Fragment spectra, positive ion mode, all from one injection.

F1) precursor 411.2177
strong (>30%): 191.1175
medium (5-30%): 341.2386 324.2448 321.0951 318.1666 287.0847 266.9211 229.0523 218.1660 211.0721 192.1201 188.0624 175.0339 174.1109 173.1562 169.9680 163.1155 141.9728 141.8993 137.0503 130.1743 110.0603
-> Tentatively Risperidone, Cc1nc2n(c(=O)c1CCN1CCC(c3noc4cc(F)ccc34)CC1)CCCC2 (C23H27FN4O2, [M+H]+). Class: Pyridopyrimidines. Estimated probability 0.62. tR 3.0 min.
Possible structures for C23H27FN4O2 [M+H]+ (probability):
  0.62 Risperidone, Cc1nc2n(c(=O)c1CCN1CCC(c3noc4cc(F)ccc34)CC1)CCCC2
  0.07 Cc1nc2n(c(=O)c1CCN1CCC(c3noc4ccc(F)cc34)CC1)CCCC2
  0.31 not listed
Fragment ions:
  137.0503 C7H6FN2+
  188.0624 C10H7FN3+
  229.0523 C11H6FN4O+
  318.1666 C22H21FN+ (CH7N3O2 lost)

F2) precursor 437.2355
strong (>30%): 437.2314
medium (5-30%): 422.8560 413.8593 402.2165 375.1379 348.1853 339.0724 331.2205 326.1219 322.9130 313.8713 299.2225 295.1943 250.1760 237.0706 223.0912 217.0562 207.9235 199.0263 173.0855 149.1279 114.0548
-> Ion formula probably C25H30FN4O2+. This ion alone may not settle the call. Estimated probability 0.75. tR 3.0 min.
Fragment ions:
  114.0548 C5H8NO2+
  149.1279 C6H17N2O2+
  223.0912 C16H12F+
  348.1853 C22H23FN3+ (C3H7NO2 lost)
  402.2165 C25H28N3O2+ (H2FN lost)
  437.2314 precursor

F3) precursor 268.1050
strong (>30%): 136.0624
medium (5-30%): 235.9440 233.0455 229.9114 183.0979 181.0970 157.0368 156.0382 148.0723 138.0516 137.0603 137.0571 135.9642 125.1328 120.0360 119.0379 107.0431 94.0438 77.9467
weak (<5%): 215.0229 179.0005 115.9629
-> Tentatively Adenosine, Nc1ncnc2c1ncn2C1OC(CO)C(O)C1O or a related isomer (C10H13N5O4, [M+H]+). Estimated probability 0.52. tR 0.7 min.
Possible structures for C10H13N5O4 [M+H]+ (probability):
  0.19 Adenosine, Nc1ncnc2c1ncn2C1OC(CO)C(O)C1O
  0.03 2-(hydroxymethyl)-5-(2-imino-1H-purin-9-yl)oxolane-3,4-diol, N=c1nc2c(c[nH]1)ncn2C1OC(CO)C(O)C1O
  0.78 not listed
Fragment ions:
  107.0431 C2H7N2O3+
  136.0624 C5H6N5+
  148.0723 C4H10N3O3+
  156.0382 C5H6N3O3+
  181.0970 C9H13N2O2+ (CHN3O2 lost)

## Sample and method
Acquired on: maXis
Dose: 10 µM
Run type: standard
Extract: methanol
Dataset: NIH Pharmacologically Active Library
